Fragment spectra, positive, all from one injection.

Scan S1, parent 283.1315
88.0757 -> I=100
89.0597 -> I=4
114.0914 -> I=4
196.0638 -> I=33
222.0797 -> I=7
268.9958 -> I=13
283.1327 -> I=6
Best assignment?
Tentative formulas, best first: C10H23N2O5S+ 0.36. By mass alone: 88.0757 C4H10NO+. Eluted at 25.3 min.

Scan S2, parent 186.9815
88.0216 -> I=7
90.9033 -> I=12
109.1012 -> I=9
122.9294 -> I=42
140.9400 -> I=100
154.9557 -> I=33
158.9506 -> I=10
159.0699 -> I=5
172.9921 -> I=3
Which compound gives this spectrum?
Likely inorganic or metal-containing ion. (p = 0.80). Eluted at 25.4 min.

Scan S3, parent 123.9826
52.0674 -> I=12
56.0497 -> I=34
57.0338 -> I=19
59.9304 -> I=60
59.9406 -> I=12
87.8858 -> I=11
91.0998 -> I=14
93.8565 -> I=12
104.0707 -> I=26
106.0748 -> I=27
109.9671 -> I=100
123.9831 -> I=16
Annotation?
Likely inorganic or metal-containing ion. A better scan would help confirm this. (p = 0.69). Eluted at 25.4 min.

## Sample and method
Mass spectrometer: Q Exactive HF
Extract: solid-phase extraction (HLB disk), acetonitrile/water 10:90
Setting: river, Luxembourg monitoring
Method: LC-HRMS Q Exactive HF, positive mode
Material: river surface water
Title: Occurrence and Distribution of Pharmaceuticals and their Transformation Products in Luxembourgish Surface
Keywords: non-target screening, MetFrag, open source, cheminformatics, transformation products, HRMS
